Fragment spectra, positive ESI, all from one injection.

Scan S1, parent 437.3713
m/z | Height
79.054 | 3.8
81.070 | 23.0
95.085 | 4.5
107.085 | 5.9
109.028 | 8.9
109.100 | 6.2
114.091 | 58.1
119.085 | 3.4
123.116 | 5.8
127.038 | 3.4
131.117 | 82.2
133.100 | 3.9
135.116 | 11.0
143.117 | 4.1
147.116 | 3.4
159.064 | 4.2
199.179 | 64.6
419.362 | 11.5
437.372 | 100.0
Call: Best ion formula, uncertain: C26H49N2O3+. Elutes at 277 s.
Annotated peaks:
  79.054 C6H7+
  81.070 C6H9+
  95.085 C7H11+
  107.085 C8H11+
  109.028 C6H5O2+
  109.100 C8H13+
  114.091 C6H12NO+
  119.085 C9H11+
  123.116 C9H15+
  127.038 C6H7O3+
  131.117 C6H15N2O+
  133.100 C10H13+
  135.116 C10H15+
  143.117 C7H15N2O+
  147.116 C11H15+
  199.179 C11H23N2O+
  437.372 C26H49N2O3+ (precursor)

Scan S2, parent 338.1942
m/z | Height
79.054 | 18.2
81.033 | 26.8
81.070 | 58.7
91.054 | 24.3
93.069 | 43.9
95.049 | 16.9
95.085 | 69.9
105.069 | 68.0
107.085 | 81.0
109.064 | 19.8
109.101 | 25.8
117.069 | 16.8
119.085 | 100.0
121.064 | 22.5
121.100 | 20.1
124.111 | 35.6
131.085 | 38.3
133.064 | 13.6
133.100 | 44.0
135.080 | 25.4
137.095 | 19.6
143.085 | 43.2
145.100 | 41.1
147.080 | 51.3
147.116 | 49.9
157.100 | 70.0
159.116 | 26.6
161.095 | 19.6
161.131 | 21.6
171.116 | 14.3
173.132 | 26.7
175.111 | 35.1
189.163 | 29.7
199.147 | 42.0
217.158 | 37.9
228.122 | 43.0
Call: Best ion formula, uncertain: C18H28NO5+. Elutes at 268 s.
Annotated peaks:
  79.054 C6H7+
  81.033 C5H5O+
  81.070 C6H9+
  91.054 C7H7+
  93.069 C7H9+
  95.049 C6H7O+
  95.085 C7H11+
  105.069 C8H9+
  107.085 C8H11+
  109.064 C7H9O+
  109.101 C8H13+
  117.069 C9H9+
  119.085 C9H11+
  121.064 C8H9O+
  121.100 C9H13+
  124.111 C8H14N+
  131.085 C10H11+
  133.064 C9H9O+
  133.100 C10H13+
  135.080 C9H11O+
  137.095 C9H13O+
  143.085 C11H11+
  145.100 C11H13+
  147.080 C10H11O+
  147.116 C11H15+
  157.100 C12H13+
  159.116 C12H15+
  161.095 C11H13O+
  161.131 C12H17+
  171.116 C13H15+
  173.132 C13H17+
  175.111 C12H15O+
  189.163 C14H21+
  199.147 C15H19+
  217.158 C15H21O+
  228.122 C11H18NO4+

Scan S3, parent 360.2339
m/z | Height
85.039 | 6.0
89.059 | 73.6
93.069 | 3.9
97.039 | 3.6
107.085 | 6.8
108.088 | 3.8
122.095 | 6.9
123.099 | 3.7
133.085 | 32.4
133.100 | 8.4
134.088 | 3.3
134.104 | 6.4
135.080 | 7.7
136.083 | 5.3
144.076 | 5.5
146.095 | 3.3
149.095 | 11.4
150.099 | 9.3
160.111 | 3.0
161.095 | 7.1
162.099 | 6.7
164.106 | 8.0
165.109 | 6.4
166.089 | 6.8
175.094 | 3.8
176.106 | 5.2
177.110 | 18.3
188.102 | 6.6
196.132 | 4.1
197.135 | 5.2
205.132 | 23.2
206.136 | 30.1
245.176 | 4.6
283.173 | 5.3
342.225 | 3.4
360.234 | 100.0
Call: Ion formula C21H31N2O3+; adduct and structure open. The selected precursor is its M+1 isotope peak. Elutes at 279 s.

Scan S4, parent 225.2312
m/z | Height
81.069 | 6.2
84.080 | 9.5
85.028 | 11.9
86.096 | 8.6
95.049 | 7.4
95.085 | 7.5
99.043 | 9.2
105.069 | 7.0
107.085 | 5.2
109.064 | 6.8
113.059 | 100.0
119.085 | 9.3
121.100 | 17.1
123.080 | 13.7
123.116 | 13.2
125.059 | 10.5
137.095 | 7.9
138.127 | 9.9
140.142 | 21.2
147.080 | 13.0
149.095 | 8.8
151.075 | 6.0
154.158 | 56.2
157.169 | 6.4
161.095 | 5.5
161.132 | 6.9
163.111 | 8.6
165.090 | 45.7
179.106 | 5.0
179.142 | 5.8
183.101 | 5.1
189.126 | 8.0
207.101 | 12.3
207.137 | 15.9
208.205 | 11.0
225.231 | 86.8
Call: Ion C14H29N2+, likely [M+H]+ of C14H28N2; structure open. Much of the strong signal is not assigned to this ion. Elutes at 266 s.

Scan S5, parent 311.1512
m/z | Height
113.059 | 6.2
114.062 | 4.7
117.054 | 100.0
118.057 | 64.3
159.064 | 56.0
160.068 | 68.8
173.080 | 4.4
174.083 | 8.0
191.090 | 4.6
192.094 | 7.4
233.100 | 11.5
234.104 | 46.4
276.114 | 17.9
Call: Ion formula C12H24NO8+; adduct and structure open. The selected precursor is its M+1 isotope peak. Elutes at 257 s.

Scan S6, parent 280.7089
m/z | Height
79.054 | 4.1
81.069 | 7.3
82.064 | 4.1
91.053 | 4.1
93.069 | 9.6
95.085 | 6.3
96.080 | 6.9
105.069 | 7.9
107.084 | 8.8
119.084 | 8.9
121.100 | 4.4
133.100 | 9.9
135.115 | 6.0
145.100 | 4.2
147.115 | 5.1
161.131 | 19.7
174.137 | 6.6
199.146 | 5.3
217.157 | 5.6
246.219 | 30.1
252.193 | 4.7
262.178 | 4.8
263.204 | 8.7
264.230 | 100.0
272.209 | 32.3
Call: Unassigned. Elutes at 285 s.

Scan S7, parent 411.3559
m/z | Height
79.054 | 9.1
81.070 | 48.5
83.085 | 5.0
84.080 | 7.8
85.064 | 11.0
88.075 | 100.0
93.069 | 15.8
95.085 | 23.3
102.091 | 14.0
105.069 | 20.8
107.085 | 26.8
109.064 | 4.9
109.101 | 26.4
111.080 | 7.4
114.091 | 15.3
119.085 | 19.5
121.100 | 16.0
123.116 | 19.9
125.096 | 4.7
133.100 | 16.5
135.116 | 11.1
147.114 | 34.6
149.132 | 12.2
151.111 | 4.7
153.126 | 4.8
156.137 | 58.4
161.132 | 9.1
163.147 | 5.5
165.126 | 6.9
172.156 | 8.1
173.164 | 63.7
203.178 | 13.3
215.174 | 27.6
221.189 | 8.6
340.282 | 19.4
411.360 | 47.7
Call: Tentative formulas, best first: C24H47N2O3+ 0.62. Top candidate: [M+H]+ of C24H46N2O3. Assuming C24H47N2O3+: assigned ions: 340.282 C20H38NO3+, 221.189 C15H25O+, 215.174 C11H23N2O2+, 203.178 C15H23+, 173.164 C9H21N2O+, 165.126 C11H17O+, 163.147 C12H19+, 161.132 C12H17+, 156.137 C9H18NO+, 153.126 C10H17O+, 151.111 C10H15O+, 149.132 C11H17+, 135.116 C10H15+, 133.100 C10H13+, 125.096 C8H13O+, 123.116 C9H15+, 121.100 C9H13+, 119.085 C9H11+, 114.091 C6H12NO+, 111.080 C7H11O+, 109.101 C8H13+, 109.064 C7H9O+, 107.085 C8H11+, 105.069 C8H9+, 102.091 C5H12NO+, 95.085 C7H11+, 93.069 C7H9+, 88.075 C4H10NO+, 85.064 C5H9O+, 84.080 C5H10N+, 83.085 C6H11+, 81.070 C6H9+, 79.054 C6H7+. Elutes at 277 s.

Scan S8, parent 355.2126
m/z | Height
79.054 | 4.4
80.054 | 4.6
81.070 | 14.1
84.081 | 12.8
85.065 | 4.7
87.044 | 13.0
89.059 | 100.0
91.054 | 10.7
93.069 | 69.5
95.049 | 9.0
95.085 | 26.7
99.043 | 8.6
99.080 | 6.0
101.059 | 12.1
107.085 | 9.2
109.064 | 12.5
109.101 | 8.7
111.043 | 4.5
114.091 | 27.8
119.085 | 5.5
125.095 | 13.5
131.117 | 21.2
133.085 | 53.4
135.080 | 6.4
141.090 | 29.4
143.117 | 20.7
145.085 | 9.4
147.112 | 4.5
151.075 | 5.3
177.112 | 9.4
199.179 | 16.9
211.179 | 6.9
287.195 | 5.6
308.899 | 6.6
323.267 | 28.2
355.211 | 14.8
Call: By mass alone: 151.075 C9H11O2+, 145.085 C7H13O3+, 143.117 C7H15N2O+, 141.090 C8H13O2+, 135.080 C9H11O+, 133.085 C6H13O3+, 131.117 C6H15N2O+, 125.095 C8H13O+, 119.085 C9H11+, 114.091 C6H12NO+, 109.101 C8H13+, 109.064 C7H9O+, 107.085 C8H11+, 101.059 C5H9O2+, 99.080 C6H11O+, 99.043 C5H7O2+, 95.085 C7H11+, 95.049 C6H7O+, 93.069 C7H9+, 91.054 C7H7+, 89.059 C4H9O2+, 87.044 C4H7O2+, 84.081 C5H10N+, 81.070 C6H9+. Often a marker: 133.085 (polyethylene glycol unit), 89.059 (polyethylene glycol unit); isomers are possible. Elutes at 270 s.

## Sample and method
Source given for the study: environmental samples
Acquired on: Q Exactive
Preparation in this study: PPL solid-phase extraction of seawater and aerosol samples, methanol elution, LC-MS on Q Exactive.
Run details: extract: PPL solid-phase extraction, methanol elution; time: bloom 1
Data set: IIN - MART2018 Sea Spray Aerosol
Accession: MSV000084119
